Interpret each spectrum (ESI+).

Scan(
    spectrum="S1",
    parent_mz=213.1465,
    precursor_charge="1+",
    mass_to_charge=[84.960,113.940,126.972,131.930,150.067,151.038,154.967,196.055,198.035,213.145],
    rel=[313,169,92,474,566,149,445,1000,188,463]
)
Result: Best ion formula, uncertain: C10H22NaO3+. This ion alone may not settle the call. Much of the strong signal is not assigned to this ion. Observed at 467 s.

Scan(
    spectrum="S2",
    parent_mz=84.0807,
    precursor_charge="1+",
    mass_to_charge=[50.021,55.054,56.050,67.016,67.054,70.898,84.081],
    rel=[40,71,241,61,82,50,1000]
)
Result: C5H10N+; most likely C5H9N as [M+H]+. No structure assigned. Observed at 470 s.
Annotated peaks: 55.054: C4H7+ | 56.050: C3H6N+ | 67.054: C5H7+ | 84.081: precursor
Candidates for C5H11NO [M+H-H2O]+, with the chance of each: 19% Prolinol, OCC1CCCN1 | 81% not listed

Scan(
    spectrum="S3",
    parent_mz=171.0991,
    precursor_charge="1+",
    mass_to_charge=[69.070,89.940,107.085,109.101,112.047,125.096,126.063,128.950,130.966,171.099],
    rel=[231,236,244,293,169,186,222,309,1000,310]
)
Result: Unknown. Observed at 470 s.

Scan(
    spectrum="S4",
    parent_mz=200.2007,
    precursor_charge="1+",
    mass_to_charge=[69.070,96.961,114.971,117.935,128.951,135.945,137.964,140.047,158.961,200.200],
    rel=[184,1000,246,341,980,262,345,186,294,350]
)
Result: Best ion formula, uncertain: C12H26NO+. This scan alone may not settle the call. Much of the strong signal is not assigned to this ion. Observed at 470 s.

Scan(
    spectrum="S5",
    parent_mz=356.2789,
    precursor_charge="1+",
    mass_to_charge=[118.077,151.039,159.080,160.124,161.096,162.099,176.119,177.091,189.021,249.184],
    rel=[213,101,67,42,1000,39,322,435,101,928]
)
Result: [M+NH4]+ of C20H34O4; best candidate, uncertain: 1,4-bis(2-tert-butylperoxypropan-2-yl)benzene, CC(C)(C)OOC(C)(C)c1ccc(C(C)(C)OOC(C)(C)C)cc1. Observed at 471 s.
Annotated peaks: 151.039: C8H7O3+ | 159.080: C11H11O+ | 161.096: C11H13O+ | 177.091: C11H13O2+
Candidates for C20H34O4 [M+NH4]+, with the chance of each: 56% 1,4-bis(2-tert-butylperoxypropan-2-yl)benzene, CC(C)(C)OOC(C)(C)c1ccc(C(C)(C)OOC(C)(C)C)cc1 | 44% not listed

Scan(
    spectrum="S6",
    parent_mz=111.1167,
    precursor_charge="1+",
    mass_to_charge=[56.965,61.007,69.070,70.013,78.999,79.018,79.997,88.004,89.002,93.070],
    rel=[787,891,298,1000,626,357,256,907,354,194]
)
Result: Best ion formula, uncertain: C8H15+. The call may need more than this one scan. Much of the strong signal is not assigned to this ion. Observed at 471 s.

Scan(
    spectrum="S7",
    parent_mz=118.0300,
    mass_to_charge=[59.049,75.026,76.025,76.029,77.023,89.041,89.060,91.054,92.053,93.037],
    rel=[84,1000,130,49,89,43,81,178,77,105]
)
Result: Best ion formula, uncertain: C4H8NOS+. Observed at 471 s.
Annotated peaks: 59.049: C3H7O+ | 75.026: C3H7S+

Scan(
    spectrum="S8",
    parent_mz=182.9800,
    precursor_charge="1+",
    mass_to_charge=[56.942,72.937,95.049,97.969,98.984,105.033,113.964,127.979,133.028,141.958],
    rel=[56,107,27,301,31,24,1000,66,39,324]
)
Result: Likely inorganic or metal-containing ion. Observed at 471 s.

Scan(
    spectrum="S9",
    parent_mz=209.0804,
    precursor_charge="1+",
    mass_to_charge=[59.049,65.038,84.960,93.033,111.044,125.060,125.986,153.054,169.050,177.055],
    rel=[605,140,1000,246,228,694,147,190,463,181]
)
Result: The ion is C11H13O4+. Observed at 472 s.
Annotated peaks: 59.049: C3H7O+ | 65.038: C5H5+ | 93.033: C6H5O+ | 111.044: C6H7O2+ | 125.060: C7H9O2+ | 153.054: C8H9O3+ | 169.050: C8H9O4+ | 177.055: C10H9O3+

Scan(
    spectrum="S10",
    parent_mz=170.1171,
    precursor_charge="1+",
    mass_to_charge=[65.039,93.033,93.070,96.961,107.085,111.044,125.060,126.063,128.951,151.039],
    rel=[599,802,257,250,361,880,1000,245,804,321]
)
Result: C9H16NO2+; most likely C9H12O2 as [M+NH4]+. No structure assigned. Observed at 472 s.
Annotated peaks: 65.039: C5H5+ | 93.033: C6H5O+ | 93.070: C7H9+ | 107.085: C8H11+ | 111.044: C6H7O2+ | 125.060: C7H9O2+

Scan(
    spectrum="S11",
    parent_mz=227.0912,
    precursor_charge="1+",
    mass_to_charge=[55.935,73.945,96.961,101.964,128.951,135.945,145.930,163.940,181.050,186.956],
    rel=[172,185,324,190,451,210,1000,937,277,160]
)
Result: C11H15O5+; most likely C11H14O5 as [M+H]+. No structure assigned. Much of the strong signal is not assigned to this ion. Observed at 473 s.

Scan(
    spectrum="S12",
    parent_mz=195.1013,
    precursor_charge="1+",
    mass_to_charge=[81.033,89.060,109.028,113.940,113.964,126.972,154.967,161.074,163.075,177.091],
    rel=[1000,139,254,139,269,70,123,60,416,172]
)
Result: C11H15O3+; most likely C11H14O3 as [M+H]+. No structure assigned. Observed at 473 s.
Annotated peaks: 81.033: C5H5O+ | 109.028: C6H5O2+ | 163.075: C10H11O2+ | 177.091: C11H13O2+

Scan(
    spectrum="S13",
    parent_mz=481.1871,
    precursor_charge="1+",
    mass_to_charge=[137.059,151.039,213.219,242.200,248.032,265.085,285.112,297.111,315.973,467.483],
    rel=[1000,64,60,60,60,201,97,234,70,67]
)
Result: Best ion formula, uncertain: C27H29O8+. Observed at 473 s.
Annotated peaks: 137.059: C8H9O2+ | 151.039: C8H7O3+ | 265.085: C17H13O3+ | 285.112: C17H17O4+ | 297.111: C18H17O4+

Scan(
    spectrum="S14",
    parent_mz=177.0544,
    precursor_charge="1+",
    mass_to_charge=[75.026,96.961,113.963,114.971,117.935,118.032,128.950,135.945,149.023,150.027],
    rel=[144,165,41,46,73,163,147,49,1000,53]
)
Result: Best ion formula, uncertain: C10H9O3+. Possibly formed in the source. Observed at 474 s.
Annotated peaks: 149.023: C8H5O3+

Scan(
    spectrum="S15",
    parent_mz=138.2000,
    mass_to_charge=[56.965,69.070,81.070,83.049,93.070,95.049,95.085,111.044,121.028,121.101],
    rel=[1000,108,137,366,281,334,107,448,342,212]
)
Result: Not annotated. Observed at 474 s.

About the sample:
The study covers: Bacteria, Fungi
Acquired on: Q Exactive Plus
Study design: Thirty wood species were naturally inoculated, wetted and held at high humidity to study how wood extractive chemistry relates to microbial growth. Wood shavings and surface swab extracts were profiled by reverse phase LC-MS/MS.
Extract: 50% methanol soak
Material: wood shavings extract
Method: reverse phase LC-MS/MS, Q Exactive Plus
Dataset: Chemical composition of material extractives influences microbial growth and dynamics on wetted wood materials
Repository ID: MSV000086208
